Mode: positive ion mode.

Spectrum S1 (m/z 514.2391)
{"peakList": [[89.0601, 13, "C4H9O2+"], [107.0705, 26, "C4H11O3+"], [111.0442, 19, "C6H7O2+"], [129.0547, 4, "C6H9O3+"], [155.0701, 57], [156.0734, 5], [173.0807, 41, "C8H13O4+"], [174.0842, 4], [199.0964, 5, "C10H15O4+"], [217.1068, 86, "C10H17O5+"], [218.1100, 11], [219.0761, 100, "C11H11N2O3+"], [220.0795, 13], [261.1329, 23, "C12H21O6+"], [263.1026, 5, "C13H15N2O4+"], [268.0832, 33, "C12H14NO6+"], [281.1127, 39, "C13H17N2O5+"], [282.1161, 7], [323.1696, 10, "C14H27O8+ loss of C9H9N3O2"], [325.1391, 5, "C15H21N2O6+ loss of C8H15NO4"], [391.1492, 7], [435.1755, 7, "C21H27N2O8+ loss of C2H9NO2"], [497.2123, 28, "C23H33N2O10+ loss of NH3"], [498.2158, 8]]}
Call: Ion formula probably C23H36N3O10+. (p = 0.53). It comes off at 224 s.

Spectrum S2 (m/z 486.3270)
{"peakList": [[87.0445, 4, "C4H7O2+"], [89.0602, 8, "C4H9O2+"], [103.0757, 100, "C5H11O2+"], [104.0789, 6], [117.0912, 6, "C6H13O2+"], [147.1015, 26, "C7H15O3+"], [486.3268, 12, "precursor"]]}
Call: Tentatively C=CCOCCOCCOCCOCCOCCOCCOCCOCCOCCOC (C22H44O10, [M+NH4]+). Likely class: Organooxygen compounds. (p = 0.59). It comes off at 227 s.
Candidates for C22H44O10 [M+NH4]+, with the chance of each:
- C=CCOCCOCCOCCOCCOCCOCCOCCOCCOCCOC: 59%
- none of these: 41%

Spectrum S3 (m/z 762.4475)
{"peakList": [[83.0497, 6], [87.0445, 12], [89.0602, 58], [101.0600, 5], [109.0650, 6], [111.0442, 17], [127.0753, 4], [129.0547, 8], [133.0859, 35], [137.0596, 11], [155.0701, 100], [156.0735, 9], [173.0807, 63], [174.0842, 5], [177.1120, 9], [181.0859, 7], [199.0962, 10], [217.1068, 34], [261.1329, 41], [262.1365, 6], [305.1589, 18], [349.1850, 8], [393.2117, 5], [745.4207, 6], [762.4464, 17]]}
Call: Low-mass fragments fit 89.0602 C4H9O2+, 87.0445 C4H7O2+. Commonly read as 89.0602 (polyethylene glycol unit), though other structures fit. It comes off at 228 s.

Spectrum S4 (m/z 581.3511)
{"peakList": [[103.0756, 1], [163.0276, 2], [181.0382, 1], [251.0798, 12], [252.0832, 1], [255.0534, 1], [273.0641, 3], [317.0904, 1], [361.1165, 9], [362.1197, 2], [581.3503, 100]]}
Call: Ion formula C26H54NaO12+; adduct and structure open. Another ion of the same compound would help confirm this. It comes off at 222 s.

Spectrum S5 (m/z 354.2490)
{"peakList": [[87.0445, 9, "C4H7O2+"], [89.0602, 24, "C4H9O2+"], [103.0757, 100, "C5H11O2+"], [133.0859, 15], [147.1015, 26, "C7H15O3+"], [177.1148, 4]]}
Call: Ion C16H36NO7+, likely [M+NH4]+ of C16H32O7; structure open. (p = 0.87). It comes off at 221 s.

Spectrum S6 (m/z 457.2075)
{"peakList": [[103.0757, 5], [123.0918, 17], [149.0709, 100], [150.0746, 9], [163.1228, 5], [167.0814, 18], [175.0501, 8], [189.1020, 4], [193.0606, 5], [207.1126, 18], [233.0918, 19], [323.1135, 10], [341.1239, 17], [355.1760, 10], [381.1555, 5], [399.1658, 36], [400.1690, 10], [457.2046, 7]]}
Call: Ion formula probably C20H34NaO10+. Another ion of the same compound would help confirm this. Much of the strong signal is not assigned to this ion. It comes off at 228 s.

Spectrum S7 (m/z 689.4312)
{"peakList": [[85.0653, 25, "C5H9O+"], [87.0446, 55, "C4H7O2+"], [89.0602, 33, "C4H9O2+"], [103.0757, 100, "C5H11O2+"], [104.0789, 5], [117.0912, 15, "C6H13O2+"], [129.0910, 28, "C7H13O2+"], [133.0859, 19], [147.1015, 28, "C7H15O3+"], [173.1171, 9, "C9H17O3+"], [177.1120, 4, "C8H17O4+"]]}
Call: Ion formula probably C32H65O15+. (p = 0.86). It comes off at 223 s.

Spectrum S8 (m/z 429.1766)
{"peakList": [[89.0602, 27], [103.0757, 13, "C5H11O2+"], [107.0705, 35, "C4H11O3+"], [133.0859, 6], [149.0708, 99, "C8H9N2O+"], [150.0745, 9], [175.0500, 8, "C9H7N2O2+"], [193.0970, 70, "C10H13N2O2+"], [194.1004, 9], [219.0762, 100, "C11H11N2O3+"], [220.0794, 14], [255.1335, 12, "C12H19N2O4+ loss of C9H6N2O2"], [281.1127, 22, "C13H17N2O5+ loss of C8H8N2O"], [282.1159, 4], [323.1134, 16, "C17H15N4O3+ loss of C4H10O3"], [429.1760, 11, "precursor"]]}
Call: Ion formula probably C21H25N4O6+. (p = 0.56). It comes off at 219 s.
Candidates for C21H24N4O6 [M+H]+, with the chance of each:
- Cc1ccc(NC(=O)Nc2ccc(C)c(NC(=O)OCCOCCO)c2)cc1N=C=O (in silico): 14%
- none of these: 86%

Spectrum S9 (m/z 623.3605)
{"peakList": [[581.3140, 11, "C25H50NaO13+ loss of C3H6"], [582.3167, 3], [583.3193, 1], [623.3608, 100, "precursor"]]}
Call: Ion C28H56NaO13+, likely [M+Na]+ of C28H56O13; structure open. Another ion of the same compound would help confirm this. (p = 0.86). It comes off at 218 s.

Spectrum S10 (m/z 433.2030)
{"peakList": [[83.0496, 6, "C5H7O+"], [89.0602, 7, "C4H9O2+"], [103.0757, 9, "C5H11O2+"], [111.0443, 16, "C6H7O2+"], [127.0754, 4, "C7H11O2+"], [129.0547, 6, "C6H9O3+"], [155.0701, 100], [156.0735, 9], [173.0807, 23, "C8H13O4+"], [217.1068, 17, "C10H17O5+"], [233.0530, 46, "C5H13O10+"], [234.0561, 5], [333.1416, 32], [334.1449, 7], [389.1803, 7, "C18H29O9+ loss of C2H4O"]]}
Call: Tentatively 1,4,7,14,17,20-hexaoxacyclohexacosane-8,13,21,26-tetrone, O=C1CCCCC(=O)OCCOCCOC(=O)CCCCC(=O)OCCOCCO1 (C20H32O10, [M+H]+). Likely class: Carboxylic acids and derivatives. (p = 0.62). It comes off at 228 s.
Candidates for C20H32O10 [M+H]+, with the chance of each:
- 1,4,7,14,17,20-hexaoxacyclohexacosane-8,13,21,26-tetrone, O=C1CCCCC(=O)OCCOCCOC(=O)CCCCC(=O)OCCOCCO1: 62%
- none of these: 38%

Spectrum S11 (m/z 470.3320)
{"peakList": [[87.0445, 6, "C4H7O2+"], [89.0602, 9, "C4H9O2+"], [103.0757, 100, "C5H11O2+"], [104.0790, 5], [117.0913, 5, "C6H13O2+"], [133.0861, 5], [147.1015, 34, "C7H15O3+"], [470.3320, 60, "precursor"]]}
Call: Ion formula probably C22H48NO9+. Another ion of the same compound would help confirm this. (p = 0.76). It comes off at 225 s.

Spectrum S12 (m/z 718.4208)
{"peakList": [[83.0497, 7, "C5H7O+"], [87.0446, 11, "C4H7O2+"], [89.0602, 53, "C4H9O2+"], [109.0650, 5, "C7H9O+"], [111.0443, 20, "C6H7O2+"], [127.0753, 5, "C7H11O2+"], [129.0547, 5, "C6H9O3+"], [133.0859, 28], [137.0597, 10, "C8H9O2+"], [155.0701, 100], [156.0734, 9], [173.0807, 58, "C8H13O4+"], [174.0841, 6], [177.1119, 7, "C8H17O4+"], [181.0857, 6, "C10H13O3+"], [199.0963, 9, "C10H15O4+"], [217.1068, 30, "C10H17O5+"], [261.1330, 35, "C12H21O6+"], [262.1366, 4], [305.1591, 15, "C14H25O7+"], [349.1852, 7, "C16H29O8+"], [701.3946, 6, "C32H61O16+ loss of NH3"], [718.4209, 15, "precursor"]]}
Call: Ion C32H64NO16+, likely [M+NH4]+ of C32H60O16; structure open. (p = 0.85). It comes off at 225 s.

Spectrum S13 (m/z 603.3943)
{"peakList": [[87.0446, 9, "C4H7O2+"], [87.0809, 20, "C5H11O+"], [89.0602, 72, "C4H9O2+"], [103.0757, 100, "C5H11O2+"], [104.0790, 5], [117.0912, 12, "C6H13O2+"], [131.1067, 25, "C7H15O2+"], [133.0859, 21], [147.1014, 28, "C7H15O3+"], [175.1326, 7, "C9H19O3+"], [177.1120, 6, "C8H17O4+"]]}
Call: Ion formula probably C28H59O13+. (p = 0.79). It comes off at 228 s.

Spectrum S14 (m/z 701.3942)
{"peakList": [[83.0497, 7, "C5H7O+"], [87.0445, 10, "C4H7O2+"], [89.0602, 50, "C4H9O2+"], [101.0600, 4, "C5H9O2+"], [109.0650, 4, "C7H9O+"], [111.0443, 20, "C6H7O2+"], [127.0755, 5, "C7H11O2+"], [129.0546, 7, "C6H9O3+"], [133.0859, 27], [137.0596, 9, "C8H9O2+"], [155.0701, 100], [156.0735, 9], [173.0807, 55, "C8H13O4+"], [174.0840, 5], [177.1120, 5, "C8H17O4+"], [181.0855, 4, "C10H13O3+"], [199.0964, 8, "C10H15O4+"], [217.1068, 27, "C10H17O5+"], [261.1329, 28, "C12H21O6+"], [305.1591, 10, "C14H25O7+"]]}
Call: Ion formula probably C32H61O16+. (p = 0.85). It comes off at 226 s.

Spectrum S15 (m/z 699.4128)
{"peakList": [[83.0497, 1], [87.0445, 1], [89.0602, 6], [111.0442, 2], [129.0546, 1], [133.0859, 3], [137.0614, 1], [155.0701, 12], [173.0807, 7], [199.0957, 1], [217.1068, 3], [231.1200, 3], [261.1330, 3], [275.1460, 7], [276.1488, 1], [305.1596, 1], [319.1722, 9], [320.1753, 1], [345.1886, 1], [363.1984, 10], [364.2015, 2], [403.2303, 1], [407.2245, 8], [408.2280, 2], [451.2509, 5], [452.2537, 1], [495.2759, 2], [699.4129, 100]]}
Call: Low-mass fragments fit 89.0602 C4H9O2+, 87.0445 C4H7O2+. Commonly read as 89.0602 (polyethylene glycol unit), though other structures fit. Tentative formulas, best first: C40H59O10+ 0.17. It comes off at 222 s.

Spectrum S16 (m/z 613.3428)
{"peakList": [[83.0497, 9, "C5H7O+"], [87.0445, 6, "C4H7O2+"], [89.0602, 44, "C4H9O2+"], [101.0600, 4, "C5H9O2+"], [111.0443, 22, "C6H7O2+"], [127.0754, 5, "C7H11O2+"], [129.0547, 5, "C6H9O3+"], [133.0859, 21], [137.0596, 9, "C8H9O2+"], [155.0701, 100], [156.0735, 9], [173.0808, 54, "C8H13O4+"], [174.0840, 6], [199.0962, 6, "C10H15O4+"], [217.1068, 27, "C10H17O5+"], [261.1330, 28, "C12H21O6+"], [262.1364, 4], [305.1591, 10, "C14H25O7+"]]}
Call: Ion C28H53O14+, likely [M+H]+ of C28H52O14; structure open. (p = 0.90). It comes off at 218 s.

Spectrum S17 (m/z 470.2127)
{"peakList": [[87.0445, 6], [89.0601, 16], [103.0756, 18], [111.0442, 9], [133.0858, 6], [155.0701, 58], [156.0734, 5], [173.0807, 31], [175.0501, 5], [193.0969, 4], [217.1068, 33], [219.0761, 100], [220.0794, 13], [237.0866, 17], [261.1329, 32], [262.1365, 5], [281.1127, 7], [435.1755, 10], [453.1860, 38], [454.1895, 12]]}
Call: Mass differences fit NH3 to 453.1860. Low-mass fragments fit 89.0601 C4H9O2+, 87.0445 C4H7O2+. Commonly read as 89.0601 (polyethylene glycol unit), though other structures fit. Tentative formulas, best first: C25H32N3O4S+ 0.30; C19H33N3NaO9+ 0.08. It comes off at 220 s.

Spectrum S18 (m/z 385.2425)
{"peakList": [[87.0445, 5, "C4H7O2+"], [89.0602, 88, "C4H9O2+"], [90.0634, 4], [103.0757, 100, "C5H11O2+"], [104.0790, 6], [133.0859, 47], [147.1015, 24, "C7H15O3+"], [177.1120, 8, "C8H17O4+"]]}
Call: Tentatively COCCOCCOCCOCCOCCOCCOCCOCCO (C17H36O9, [M+H]+). Likely class: Organooxygen compounds. (p = 0.53). It comes off at 222 s.
Candidates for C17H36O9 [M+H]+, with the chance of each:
- COCCOCCOCCOCCOCCOCCOCCOCCO: 53%
- none of these: 47%

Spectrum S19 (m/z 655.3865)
{"peakList": [[83.0496, 3, "C5H7O+"], [87.0445, 3, "C4H7O2+"], [89.0602, 16, "C4H9O2+"], [111.0443, 7, "C6H7O2+"], [127.0753, 2, "C7H11O2+"], [129.0547, 3, "C6H9O3+"], [133.0858, 8], [137.0596, 4, "C8H9O2+"], [155.0701, 41], [173.0807, 21], [199.0963, 3], [217.1067, 10], [231.1199, 4], [261.1329, 10], [275.1459, 9], [305.1588, 3], [319.1722, 12], [320.1754, 2], [363.1984, 10, "C15H32NaO8+"], [364.2013, 2], [407.2248, 7, "C17H36NaO9+"], [451.2505, 4, "C19H40NaO10+"], [655.3869, 100, "precursor"]]}
Call: Ion C29H60NaO14+, likely [M+Na]+ of C29H60O14; structure open. Likely class: Organooxygen compounds. Another ion of the same compound would help confirm this. (p = 0.78). It comes off at 219 s.

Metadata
Sample origin: Homo sapiens
Instrument: Q Exactive
Preparation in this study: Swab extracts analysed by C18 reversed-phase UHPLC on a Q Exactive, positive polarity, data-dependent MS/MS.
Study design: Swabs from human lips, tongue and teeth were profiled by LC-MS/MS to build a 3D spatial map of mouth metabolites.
Method: C18 RP-UHPLC, Q Exactive, positive mode
Material: mouth swab
Title: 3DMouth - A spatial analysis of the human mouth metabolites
